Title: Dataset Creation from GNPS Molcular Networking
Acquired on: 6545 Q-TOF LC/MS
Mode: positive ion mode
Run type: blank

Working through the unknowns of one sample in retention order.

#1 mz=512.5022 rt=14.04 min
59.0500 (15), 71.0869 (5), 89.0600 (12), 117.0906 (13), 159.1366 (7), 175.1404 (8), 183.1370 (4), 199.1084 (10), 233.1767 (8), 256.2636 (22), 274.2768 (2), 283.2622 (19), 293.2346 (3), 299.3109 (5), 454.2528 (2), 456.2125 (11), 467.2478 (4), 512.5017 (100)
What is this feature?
Best ion formula, uncertain: C32H66NO3+. Estimated probability 0.55.
Peak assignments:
m/z 59.0500 C3H7O+
m/z 117.0906 C6H13O2+
m/z 183.1370 C11H19O2+
m/z 256.2636 C16H34NO+
m/z 283.2622 C18H35O2+
m/z 512.5017 C32H66NO3+ precursor

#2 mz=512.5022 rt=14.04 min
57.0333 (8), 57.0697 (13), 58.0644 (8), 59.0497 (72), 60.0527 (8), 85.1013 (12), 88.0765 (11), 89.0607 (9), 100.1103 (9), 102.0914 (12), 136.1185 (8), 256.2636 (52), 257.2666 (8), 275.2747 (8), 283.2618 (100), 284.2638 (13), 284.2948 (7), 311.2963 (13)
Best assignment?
Best ion formula, uncertain: C32H66NO3+. This scan alone may not settle the call. Estimated probability 0.86.
Peak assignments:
m/z 57.0333 C3H5O+
m/z 57.0697 C4H9+
m/z 59.0497 C3H7O+
m/z 85.1013 C6H13+
m/z 256.2636 C16H34NO+
m/z 283.2618 C18H35O2+
m/z 284.2948 C18H38NO+

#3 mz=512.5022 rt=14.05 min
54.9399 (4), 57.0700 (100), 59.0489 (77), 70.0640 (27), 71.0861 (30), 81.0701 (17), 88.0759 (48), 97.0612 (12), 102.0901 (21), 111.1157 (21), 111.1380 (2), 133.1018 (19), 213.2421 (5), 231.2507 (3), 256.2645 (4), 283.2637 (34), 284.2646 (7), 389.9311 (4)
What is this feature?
Best ion formula, uncertain: C32H66NO3+. Estimated probability 0.68.
Peak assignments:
m/z 57.0700 C4H9+
m/z 59.0489 C3H7O+
m/z 70.0640 C4H8N+
m/z 71.0861 C5H11+
m/z 81.0701 C6H9+
m/z 88.0759 C4H10NO+
m/z 111.1157 C8H15+
m/z 133.1018 C10H13+
m/z 283.2637 C18H35O2+

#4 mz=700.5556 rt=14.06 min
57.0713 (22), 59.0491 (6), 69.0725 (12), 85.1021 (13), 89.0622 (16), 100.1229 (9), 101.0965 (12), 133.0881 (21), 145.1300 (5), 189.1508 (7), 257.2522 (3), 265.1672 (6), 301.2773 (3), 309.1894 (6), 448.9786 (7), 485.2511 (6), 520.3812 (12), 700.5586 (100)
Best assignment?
Best ion formula, uncertain: C36H78NO11+.

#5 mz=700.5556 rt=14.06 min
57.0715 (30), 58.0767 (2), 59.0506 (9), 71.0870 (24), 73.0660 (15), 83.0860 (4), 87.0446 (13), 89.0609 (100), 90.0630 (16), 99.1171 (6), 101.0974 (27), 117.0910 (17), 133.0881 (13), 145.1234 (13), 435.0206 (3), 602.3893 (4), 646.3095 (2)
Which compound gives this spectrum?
Best ion formula, uncertain: C36H78NO11+. This scan alone may not settle the call.

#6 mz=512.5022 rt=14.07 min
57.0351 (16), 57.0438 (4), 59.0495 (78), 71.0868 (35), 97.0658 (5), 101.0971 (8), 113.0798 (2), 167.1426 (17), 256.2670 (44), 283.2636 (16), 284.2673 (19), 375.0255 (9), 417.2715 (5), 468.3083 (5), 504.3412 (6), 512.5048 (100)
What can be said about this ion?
Best ion formula, uncertain: C32H66NO3+. This scan alone may not settle the call.

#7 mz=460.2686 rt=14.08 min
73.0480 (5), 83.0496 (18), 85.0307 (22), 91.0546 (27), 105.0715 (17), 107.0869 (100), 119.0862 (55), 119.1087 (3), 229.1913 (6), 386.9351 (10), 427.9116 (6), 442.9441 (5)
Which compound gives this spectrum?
Small ions: 119.0862 C9H11+, 91.0546 C7H7+, 83.0496 C5H7O+. No formula scored well. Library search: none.

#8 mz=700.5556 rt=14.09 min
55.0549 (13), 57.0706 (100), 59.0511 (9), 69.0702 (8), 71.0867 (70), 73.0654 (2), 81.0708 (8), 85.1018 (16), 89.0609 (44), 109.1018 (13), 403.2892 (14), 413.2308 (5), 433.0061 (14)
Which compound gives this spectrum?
Ion C36H78NO11+, likely [M+NH4]+ of C36H74O11; structure open.

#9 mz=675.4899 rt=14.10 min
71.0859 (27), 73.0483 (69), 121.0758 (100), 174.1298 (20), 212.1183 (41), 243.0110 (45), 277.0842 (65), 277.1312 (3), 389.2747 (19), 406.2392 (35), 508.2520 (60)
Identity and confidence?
Small ions: 121.0758 C7H9N2+, 71.0859 C5H11+. No formula scored well. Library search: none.

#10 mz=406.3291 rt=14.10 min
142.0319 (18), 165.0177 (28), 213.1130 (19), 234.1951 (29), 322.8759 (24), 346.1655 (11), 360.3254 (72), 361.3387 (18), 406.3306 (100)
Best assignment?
Best ion formula, uncertain: C23H45NNaO3+. Another ion of the same compound would help confirm this.

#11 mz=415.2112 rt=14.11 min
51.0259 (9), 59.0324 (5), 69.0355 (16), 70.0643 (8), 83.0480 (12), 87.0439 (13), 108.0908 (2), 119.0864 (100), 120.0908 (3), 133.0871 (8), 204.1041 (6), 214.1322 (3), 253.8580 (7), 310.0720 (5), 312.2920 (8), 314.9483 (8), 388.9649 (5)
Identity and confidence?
Best ion formula, uncertain: C24H31O6+.

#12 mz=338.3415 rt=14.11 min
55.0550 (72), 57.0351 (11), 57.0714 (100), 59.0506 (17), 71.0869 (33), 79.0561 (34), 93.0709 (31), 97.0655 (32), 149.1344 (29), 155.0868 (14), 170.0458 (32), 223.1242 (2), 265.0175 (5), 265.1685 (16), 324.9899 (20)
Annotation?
Best ion formula, uncertain: C22H44NO+. This scan alone may not settle the call. Much of the strong signal is not assigned to this ion.

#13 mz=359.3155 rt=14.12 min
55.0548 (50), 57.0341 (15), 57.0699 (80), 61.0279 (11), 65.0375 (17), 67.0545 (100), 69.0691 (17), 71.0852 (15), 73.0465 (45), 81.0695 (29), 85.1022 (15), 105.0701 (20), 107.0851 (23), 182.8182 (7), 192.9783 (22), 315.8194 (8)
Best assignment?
A weak lead: MG 18:0, C21H42O4, [M+H]+. Estimated probability 0.55.
Peak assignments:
m/z 55.0548 C4H7+
m/z 57.0341 C3H5O+
m/z 57.0699 C4H9+
m/z 61.0279 C2H5O2+
m/z 65.0375 C5H5+
m/z 67.0545 C5H7+
m/z 69.0691 C5H9+
m/z 71.0852 C5H11+
m/z 81.0695 C6H9+
m/z 105.0701 C8H9+
m/z 107.0851 C8H11+

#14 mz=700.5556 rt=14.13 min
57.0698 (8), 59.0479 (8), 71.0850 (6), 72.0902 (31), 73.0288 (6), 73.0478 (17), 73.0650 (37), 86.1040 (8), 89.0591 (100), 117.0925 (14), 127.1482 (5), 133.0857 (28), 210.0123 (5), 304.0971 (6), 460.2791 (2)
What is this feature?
Ion C36H78NO11+, likely [M+NH4]+ of C36H74O11; structure open. Estimated probability 0.80.
Peak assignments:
m/z 57.0698 C4H9+
m/z 71.0850 C5H11+
m/z 73.0288 C3H5O2+
m/z 73.0650 C4H9O+
m/z 89.0591 C4H9O2+
m/z 127.1482 C9H19+
m/z 133.0857 C6H13O3+
Chance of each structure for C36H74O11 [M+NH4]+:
CCCCCCCCCCCCCCCCOCCOCCOCCOCCOCCOCCOCCOCCOCCOCCO 0.46
other 0.54

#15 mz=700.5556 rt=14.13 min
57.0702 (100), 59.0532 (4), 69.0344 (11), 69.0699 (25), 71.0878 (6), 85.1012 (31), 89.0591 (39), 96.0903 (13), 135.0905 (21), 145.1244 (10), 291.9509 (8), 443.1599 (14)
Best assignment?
[M+NH4]+ of C36H74O11; probably CCCCCCCCCCCCCCCCOCCOCCOCCOCCOCCOCCOCCOCCOCCOCCO or a near isomer. Estimated probability 0.72.
Peak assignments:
m/z 57.0702 C4H9+
m/z 69.0344 C4H5O+
m/z 69.0699 C5H9+
m/z 85.1012 C6H13+
m/z 89.0591 C4H9O2+
Chance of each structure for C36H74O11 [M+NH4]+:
CCCCCCCCCCCCCCCCOCCOCCOCCOCCOCCOCCOCCOCCOCCOCCO 0.72
other 0.28
